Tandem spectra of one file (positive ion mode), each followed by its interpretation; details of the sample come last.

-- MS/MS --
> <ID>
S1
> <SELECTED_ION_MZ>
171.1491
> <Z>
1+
171.149/100 [C9H19N2O+ (precursor)]
89.071/56 [C3H9N2O+ loss of C6H10]
72.044/28 [C3H6NO+ loss of C6H13N]
148.018/26
148.977/18
130.050/17
107.086/14 [C8H11+ loss of CH8N2O]
139.039/11
83.085/11 [C6H11+ loss of C3H8N2O]
130.008/11
97.008/11
153.091/11
84.044/10 [C4H6NO+ loss of C5H13N]
125.096/10
93.070/8 [C7H9+ loss of C2H10N2O]
69.070/8 [C5H9+ loss of C4H10N2O]
120.024/7
111.044/7
Annotation: Tentatively 3-Cyclohexyl-1,1-dimethylurea, CN(C)C(=O)NC1CCCCC1 or a related isomer (C9H18N2O, [M+H]+). Retention time: 4.0 min.
Structure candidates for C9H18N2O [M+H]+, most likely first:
  3-Cyclohexyl-1,1-dimethylurea, CN(C)C(=O)NC1CCCCC1, p=0.47
  other, p=0.53

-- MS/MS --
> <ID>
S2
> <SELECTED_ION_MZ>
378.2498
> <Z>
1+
59.049/100 [C3H7O+]
107.049/34 [C7H7O+]
361.179/21
173.060/13 [C11H9O2+]
187.112/12 [C13H15O+ loss of C5H21NO6]
349.180/12
125.096/12
203.070/12 [C12H11O3+ loss of C6H25NO4]
83.049/11 [C5H7O+]
317.114/10
99.044/10 [C5H7O2+]
107.085/9 [C8H11+]
209.117/9
147.080/9 [C10H11O+]
101.060/9 [C5H9O2+]
109.065/8 [C7H9O+]
343.211/8 [C18H31O6+ loss of H2O + NH3]
55.055/8 [C4H7+]
Annotation: Best ion formula, uncertain: C18H36NO7+. Retention time: 4.0 min.

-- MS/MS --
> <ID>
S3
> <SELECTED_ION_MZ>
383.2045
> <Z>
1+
123.042/100 [C5H8NaO2+]
383.204/63 [C18H32NaO7+ (precursor)]
251.125/24 [C12H20NaO4+ loss of C6H12O3]
167.068/18 [C7H12NaO3+]
80.023/12
99.044/11 [C5H7O2+]
351.122/9
368.126/7
59.049/7 [C3H7O+]
291.101/6
365.194/6 [C18H30NaO6+ loss of H2O]
101.060/6 [C5H9O2+]
225.110/6 [C10H18NaO4+ loss of C8H14O3]
337.106/6
195.101/6 [C11H15O3+ loss of C7H17NaO4]
139.075/5 [C8H11O2+]
352.129/5
109.065/5 [C7H9O+]
Annotation: Best ion formula, uncertain: C18H32NaO7+. This ion alone may not settle the call. Retention time: 4.0 min.

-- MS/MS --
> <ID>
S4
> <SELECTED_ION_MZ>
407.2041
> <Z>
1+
407.202/100 [C20H32NaO7+ (precursor)]
251.125/31 [C12H20NaO4+ loss of C8H12O3]
389.193/9 [C20H30NaO6+ loss of H2O]
293.136/5 [C14H22NaO5+ loss of C6H10O2]
59.049/4 [C3H7O+]
233.115/3 [C12H18NaO3+ loss of C8H14O4]
252.129/3
99.044/2 [C5H7O2+]
265.140/2 [C13H22NaO4+ loss of C7H10O3]
109.065/2 [C7H9O+]
83.049/2 [C5H7O+]
123.080/2 [C8H11O+]
167.069/2 [C7H12NaO3+]
125.096/1
123.042/1 [C5H8NaO2+]
101.060/1 [C5H9O2+]
207.100/1 [C10H16NaO3+]
95.049/1 [C6H7O+]
Annotation: Best ion formula, uncertain: C20H32NaO7+. A better scan would help confirm this. Retention time: 4.0 min.

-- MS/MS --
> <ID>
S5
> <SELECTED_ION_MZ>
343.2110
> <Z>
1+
181.049/100 [C9H9O4+ loss of C9H22O2]
59.049/77 [C3H7O+]
182.053/7
163.075/7 [C10H11O2+ loss of C8H20O4]
99.044/7 [C5H7O2+]
155.070/6 [C8H11O3+ loss of C10H20O3]
140.047/6
71.049/5 [C4H7O+]
107.049/5 [C7H7O+]
303.120/5
325.091/5
85.028/4 [C4H5O2+]
328.094/4
81.033/4 [C5H5O+]
83.049/4 [C5H7O+]
199.060/4 [C9H11O5+ loss of C9H20O]
105.034/4 [C7H5O+]
Annotation: C18H31O6+; most likely C18H30O6 as [M+H]+. No structure assigned. A better scan would help confirm this. Retention time: 4.0 min.

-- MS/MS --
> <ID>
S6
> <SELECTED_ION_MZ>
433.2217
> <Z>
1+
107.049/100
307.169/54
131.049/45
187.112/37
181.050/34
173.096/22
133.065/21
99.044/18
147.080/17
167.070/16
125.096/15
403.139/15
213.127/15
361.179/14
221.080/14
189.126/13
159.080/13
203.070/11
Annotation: Candidate ion formulas, none certain: C24H33O7+ (score 0.87, explains 92%). The first would be C24H32O7 as [M+H]+. If C24H33O7+: fragments: 361.179 C24H25O3+, 307.169 C21H23O2+, 221.080 C12H13O4+, 213.127 C15H17O+, 203.070 C12H11O3+, 189.126 C13H17O+, 187.112 C13H15O+, 181.050 C9H9O4+, 173.096 C12H13O+, 167.070 C9H11O3+, 159.080 C11H11O+, 147.080 C10H11O+, 133.065 C9H9O+, 131.049 C9H7O+, 107.049 C7H7O+, 99.044 C5H7O2+. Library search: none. Retention time: 4.0 min.

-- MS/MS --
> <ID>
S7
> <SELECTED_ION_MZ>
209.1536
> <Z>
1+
149.060/100
177.054/82
209.153/68 [C13H21O2+ (precursor)]
121.065/59 [C8H9O+ loss of C5H12O]
133.101/56 [C10H13+ loss of C3H8O2]
151.112/51 [C10H15O+ loss of C3H6O]
99.044/47 [C5H7O2+ loss of C8H14]
93.070/46 [C7H9+ loss of C6H12O2]
71.049/44 [C4H7O+ loss of C9H14O]
123.080/44 [C8H11O+ loss of C5H10O]
153.091/41 [C9H13O2+ loss of C4H8]
125.060/33 [C7H9O2+ loss of C6H12]
107.085/33 [C8H11+ loss of C5H10O2]
55.018/33 [C3H3O+ loss of C10H18O]
106.041/32 [C7H6O+•]
191.143/31 [C13H19O+ loss of H2O]
121.101/30
173.132/28 [C13H17+ loss of 2 H2O]
Annotation: C13H21O2+; most likely C13H20O2 as [M+H]+. No structure assigned. Retention time: 4.1 min.

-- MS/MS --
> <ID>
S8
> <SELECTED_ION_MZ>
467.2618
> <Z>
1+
467.262/100 [C23H40NaO8+ (precursor)]
351.178/13 [C17H28NaO6+ loss of C6H12O2]
449.252/10 [C23H38NaO7+ loss of H2O]
251.126/8 [C12H20NaO4+]
409.220/8 [C20H34NaO7+ loss of C3H6O]
265.141/6 [C13H22NaO4+]
309.166/5 [C15H26NaO5+ loss of C8H14O3]
89.060/4 [C4H9O2+]
123.042/4 [C5H8NaO2+]
165.089/3 [C8H14NaO2+]
99.044/3 [C5H7O2+]
223.130/3 [C11H20NaO3+]
365.193/3 [C18H30NaO6+ loss of C5H10O2]
367.209/3 [C18H32NaO6+ loss of C5H8O2]
325.162/3 [C15H26NaO6+ loss of C8H14O2]
391.209/3 [C20H32NaO6+ loss of C3H8O2]
195.100/3 [C9H16NaO3+]
225.110/3 [C10H18NaO4+]
Annotation: C23H40NaO8+; most likely C23H40O8 as [M+Na]+. No structure assigned. A better scan would help confirm this. Retention time: 4.1 min.

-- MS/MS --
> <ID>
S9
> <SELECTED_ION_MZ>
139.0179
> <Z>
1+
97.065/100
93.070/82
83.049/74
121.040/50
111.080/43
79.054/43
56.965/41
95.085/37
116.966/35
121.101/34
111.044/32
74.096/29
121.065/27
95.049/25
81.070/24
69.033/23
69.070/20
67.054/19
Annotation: No confident formula. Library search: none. Retention time: 4.2 min.

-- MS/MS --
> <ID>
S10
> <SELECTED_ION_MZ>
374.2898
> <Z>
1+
311.221/100 [C18H31O4+ loss of C2H9NO]
211.169/73 [C13H23O2+ loss of C7H17NO3]
293.211/52 [C18H29O3+ loss of C2H11NO2]
193.159/39 [C13H21O+ loss of C7H19NO4]
125.096/25
107.086/22 [C8H11+]
155.106/21 [C9H15O2+]
275.200/18 [C18H27O2+ loss of C2H13NO3]
127.112/17 [C8H15O+]
99.044/15 [C5H7O2+]
175.148/14 [C13H19+ loss of C7H21NO5]
71.049/13 [C4H7O+]
123.080/12 [C8H11O+]
189.128/12 [C13H17O+ loss of C7H23NO4]
312.225/11
105.070/11 [C8H9+]
109.101/11 [C8H13+]
109.065/11 [C7H9O+]
Annotation: Ion formula C20H40NO5+; adduct and structure open. A better scan would help confirm this. Retention time: 4.2 min.

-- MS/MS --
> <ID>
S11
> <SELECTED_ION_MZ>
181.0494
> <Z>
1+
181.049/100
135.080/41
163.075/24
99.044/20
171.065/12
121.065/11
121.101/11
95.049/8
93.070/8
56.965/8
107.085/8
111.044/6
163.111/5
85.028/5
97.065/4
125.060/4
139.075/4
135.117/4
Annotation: Ion formula C9H9O4+; adduct and structure open. Retention time: 4.2 min.

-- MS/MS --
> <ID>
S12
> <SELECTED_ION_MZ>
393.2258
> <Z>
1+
393.226/100 [C22H33O6+ (precursor)]
375.214/9
149.023/8 [C8H5O3+]
125.096/6
99.044/5 [C5H7O2+]
109.065/4 [C7H9O+]
107.085/4 [C8H11+]
150.027/4
123.080/3 [C8H11O+]
93.070/3 [C7H9+]
95.049/3 [C6H7O+]
85.065/3 [C5H9O+]
149.096/3 [C10H13O+]
167.070/3 [C9H11O3+]
153.091/3 [C9H13O2+]
163.112/3 [C11H15O+]
127.112/3 [C8H15O+]
137.096/3 [C9H13O+]
Annotation: Best ion formula, uncertain: C22H33O6+. A better scan would help confirm this. Retention time: 4.2 min.

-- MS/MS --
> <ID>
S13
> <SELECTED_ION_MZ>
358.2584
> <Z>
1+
295.190/100 [C17H27O4+ loss of C2H9NO]
209.117/94
177.055/36 [C10H9O3+ loss of C9H27NO2]
137.060/33 [C8H9O2+]
95.049/29 [C6H7O+]
153.091/24 [C9H13O2+]
125.096/24
99.044/23 [C5H7O2+]
71.049/21 [C4H7O+]
331.118/20
155.107/20 [C9H15O2+]
59.049/20 [C3H7O+]
111.080/19 [C7H11O+]
107.085/19 [C8H11+]
153.055/18 [C8H9O3+]
277.179/16 [C17H25O3+ loss of C2H11NO2]
245.137/16
125.059/15 [C7H9O2+]
Annotation: C19H36NO5+; most likely C19H32O5 as [M+NH4]+. No structure assigned. A better scan would help confirm this. Retention time: 4.2 min.

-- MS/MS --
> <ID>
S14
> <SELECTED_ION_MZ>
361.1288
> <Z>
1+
329.102/100 [C18H17O6+ loss of CH4O]
167.070/57 [C9H11O3+ loss of C10H10O4]
207.065/48 [C11H11O4+ loss of C8H10O3]
179.070/48 [C10H11O3+ loss of C9H10O4]
361.127/37 [C19H21O7+ (precursor)]
333.133/33 [C18H21O6+ loss of CO]
330.107/21
181.050/21 [C9H9O4+ loss of C10H12O3]
147.044/12 [C9H7O2+]
301.106/12 [C17H17O5+ loss of C2H4O2]
175.039/11 [C10H7O3+ loss of C9H14O4]
99.044/11 [C5H7O2+]
269.080/10 [C16H13O4+ loss of C3H8O3]
181.086/10 [C10H13O3+ loss of C9H8O4]
125.096/10
321.167/9
95.086/9 [C7H11+]
107.086/9 [C8H11+]
Annotation: C19H21O7+; most likely C19H20O7 as [M+H]+. No structure assigned. Retention time: 4.2 min.

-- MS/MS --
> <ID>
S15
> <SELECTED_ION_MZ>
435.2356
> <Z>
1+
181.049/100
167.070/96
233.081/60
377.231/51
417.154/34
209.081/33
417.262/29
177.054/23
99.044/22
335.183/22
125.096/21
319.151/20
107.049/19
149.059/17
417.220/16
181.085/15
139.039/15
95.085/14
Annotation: By mass alone: 139.039 C7H7O3+, 107.049 C7H7O+, 99.044 C5H7O2+, 95.085 C7H11+. No confident formula. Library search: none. Retention time: 4.2 min.

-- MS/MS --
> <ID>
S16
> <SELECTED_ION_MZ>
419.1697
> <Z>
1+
330.109/100 [C18H18O6+•]
167.070/93 [C9H11O3+]
315.086/46 [C17H15O6+ loss of C5H12O2]
99.044/45 [C5H7O2+]
168.074/33
181.049/28 [C9H9O4+]
205.086/18 [C12H13O3+]
71.049/17 [C4H7O+]
191.070/17 [C11H11O3+]
331.113/16
59.049/16 [C3H7O+]
109.065/15 [C7H9O+]
383.149/15 [C22H23O6+ loss of 2 H2O]
173.060/14 [C11H9O2+]
123.080/14 [C8H11O+]
107.085/14 [C8H11+]
125.096/14
182.053/14
Annotation: [M+H]+ of C22H26O8; best candidate, uncertain: syringaresinol, COc1cc(C2OCC3C(c4cc(OC)c(O)c(OC)c4)OCC23)cc(OC)c1O. Retention time: 4.2 min.
Structure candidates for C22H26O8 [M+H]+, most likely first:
  syringaresinol, COc1cc(C2OCC3C(c4cc(OC)c(O)c(OC)c4)OCC23)cc(OC)c1O, p=0.60
  COc1cc(O)cc(OC)c1C1OCC2C(c3c(OC)cc(O)cc3OC)OCC12, p=0.03
  other, p=0.37

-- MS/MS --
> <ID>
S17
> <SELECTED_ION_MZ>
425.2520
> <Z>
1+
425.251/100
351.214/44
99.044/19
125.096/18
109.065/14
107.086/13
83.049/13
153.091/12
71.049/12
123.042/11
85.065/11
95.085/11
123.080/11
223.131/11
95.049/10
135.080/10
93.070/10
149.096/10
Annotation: By mass alone: 153.091 C9H13O2+, 149.096 C10H13O+, 135.080 C9H11O+, 123.080 C8H11O+, 109.065 C7H9O+, 107.086 C8H11+, 99.044 C5H7O2+, 95.085 C7H11+, 95.049 C6H7O+, 93.070 C7H9+, 85.065 C5H9O+, 83.049 C5H7O+, 71.049 C4H7O+. No confident formula. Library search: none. Retention time: 4.3 min.

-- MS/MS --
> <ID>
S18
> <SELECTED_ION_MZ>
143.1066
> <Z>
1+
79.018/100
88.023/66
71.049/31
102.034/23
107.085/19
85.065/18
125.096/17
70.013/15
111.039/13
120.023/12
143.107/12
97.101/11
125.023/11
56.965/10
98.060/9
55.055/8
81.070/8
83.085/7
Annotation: C8H15O2+; most likely C8H14O2 as [M+H]+. No structure assigned. Much of the strong signal is not assigned to this ion. Retention time: 4.3 min.

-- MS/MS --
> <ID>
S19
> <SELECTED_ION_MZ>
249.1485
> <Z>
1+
249.148/100 [C15H21O3+ (precursor)]
121.101/44
231.138/43 [C15H19O2+ loss of H2O]
189.127/28 [C13H17O+ loss of C2H4O2]
163.112/27 [C11H15O+ loss of C4H6O2]
99.044/27 [C5H7O2+ loss of C10H14O]
121.065/26 [C8H9O+ loss of C7H12O2]
213.127/22 [C15H17O+ loss of 2 H2O]
93.070/20 [C7H9+ loss of C8H12O3]
145.101/20 [C11H13+ loss of C4H8O3]
107.086/20 [C8H11+ loss of C7H10O3]
109.065/20 [C7H9O+ loss of C8H12O2]
191.107/20 [C12H15O2+ loss of C3H6O]
161.096/20 [C11H13O+ loss of C4H8O2]
159.081/18 [C11H11O+ loss of C4H10O2]
149.096/18 [C10H13O+ loss of C5H8O2]
95.086/17 [C7H11+ loss of C8H10O3]
131.086/17 [C10H11+ loss of C5H10O3]
Annotation: Ion formula C15H21O3+; adduct and structure open. A better scan would help confirm this. Retention time: 4.3 min.

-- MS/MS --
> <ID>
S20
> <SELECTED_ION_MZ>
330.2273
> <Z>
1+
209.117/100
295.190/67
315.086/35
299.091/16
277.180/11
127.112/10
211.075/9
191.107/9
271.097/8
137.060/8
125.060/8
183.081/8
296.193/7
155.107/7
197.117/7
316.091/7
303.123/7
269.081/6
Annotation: C17H32NO5+; most likely C17H28O5 as [M+NH4]+. No structure assigned. Much of the strong signal is not assigned to this ion. Retention time: 4.3 min.

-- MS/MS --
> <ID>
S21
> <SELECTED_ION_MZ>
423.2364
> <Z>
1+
423.236/100 [C21H36NaO7+ (precursor)]
123.042/65 [C5H8NaO2+]
231.122/24 [C11H19O5+ loss of C10H17NaO2]
213.112/20 [C11H17O4+]
175.097/15 [C8H15O4+]
267.120/13 [C12H20NaO5+ loss of C9H16O2]
111.081/10 [C7H11O+]
83.086/10 [C6H11+]
99.044/9 [C5H7O2+]
167.068/7 [C7H12NaO3+]
125.096/7
387.204/7
405.227/7
71.049/7 [C4H7O+]
307.153/7
83.049/6 [C5H7O+]
232.126/6
223.094/6 [C10H16NaO4+]
Annotation: C21H36NaO7+; most likely C21H36O7 as [M+Na]+. No structure assigned. Retention time: 4.3 min.

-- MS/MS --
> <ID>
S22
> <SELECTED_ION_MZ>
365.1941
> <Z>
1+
365.193/100 [C18H30NaO6+ (precursor)]
347.184/10 [C18H28NaO5+ loss of H2O]
99.044/10 [C5H7O2+]
209.115/7 [C10H18NaO3+ loss of C8H12O3]
249.146/5 [C13H22NaO3+ loss of C5H8O3]
167.069/5 [C9H11O3+ loss of C9H19NaO3]
123.042/5 [C5H8NaO2+]
109.065/5 [C7H9O+]
95.086/5 [C7H11+]
195.100/4 [C9H16NaO3+ loss of C9H14O3]
165.091/4 [C10H13O2+]
123.080/4 [C8H11O+]
183.102/4 [C10H15O3+ loss of C8H15NaO3]
107.085/4 [C8H11+]
95.049/4 [C6H7O+]
265.141/4 [C13H22NaO4+ loss of C5H8O2]
329.174/4
135.081/4 [C9H11O+]
Annotation: Best ion formula, uncertain: C18H30NaO6+. A better scan would help confirm this. Retention time: 4.3 min.

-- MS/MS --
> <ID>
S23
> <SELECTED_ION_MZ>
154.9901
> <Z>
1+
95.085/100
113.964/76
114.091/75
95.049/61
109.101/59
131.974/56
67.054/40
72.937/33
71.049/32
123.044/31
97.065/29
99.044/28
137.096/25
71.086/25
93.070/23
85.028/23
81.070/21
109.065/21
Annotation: Likely iron adduct ion: FeC4H7N2O+. A better scan would help confirm this. Retention time: 4.3 min.

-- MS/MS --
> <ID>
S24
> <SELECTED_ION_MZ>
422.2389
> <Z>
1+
387.201/100 [C19H31O8+ loss of H2O + NH3]
213.112/94 [C11H17O4+]
123.042/94
227.128/71 [C12H19O4+ loss of C7H17NO5]
245.138/55 [C12H21O5+ loss of C7H15NO4]
217.107/50 [C10H17O5+]
125.096/43
175.097/42 [C8H15O4+]
231.122/41 [C11H19O5+ loss of C8H17NO4]
143.070/34 [C7H11O3+]
83.085/29 [C6H11+]
189.112/25 [C9H17O4+]
111.080/23 [C7H11O+]
199.096/22 [C10H15O4+]
97.101/17 [C7H13+]
107.086/16 [C8H11+]
369.191/15 [C19H29O7+ loss of 2 H2O + NH3]
99.044/15 [C5H7O2+]
Annotation: Best ion formula, uncertain: C19H36NO9+. Retention time: 4.3 min.

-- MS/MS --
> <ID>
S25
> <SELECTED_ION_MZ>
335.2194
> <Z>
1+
335.219/100 [C18H32NaO4+ (precursor)]
277.177/61 [C15H26NaO3+ loss of C3H6O]
155.106/12 [C9H15O2+ loss of C9H17NaO2]
95.086/6 [C7H11+]
317.210/6
278.180/6
125.096/5
182.081/4
317.173/4
136.076/4
119.085/4 [C9H11+]
137.096/4 [C9H13O+ loss of C9H19NaO3]
123.080/4 [C8H11O+]
93.070/4 [C7H9+]
99.044/4 [C5H7O2+]
85.065/3 [C5H9O+]
109.101/3 [C8H13+]
109.065/3 [C7H9O+]
Annotation: Best ion formula, uncertain: C18H32NaO4+. This spectrum alone may not be enough to confirm it. Retention time: 4.3 min.

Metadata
Mass spectrometer: Q Exactive
Method: C18 positive ESI Q Exactive Plus
Run type: blank
Dataset: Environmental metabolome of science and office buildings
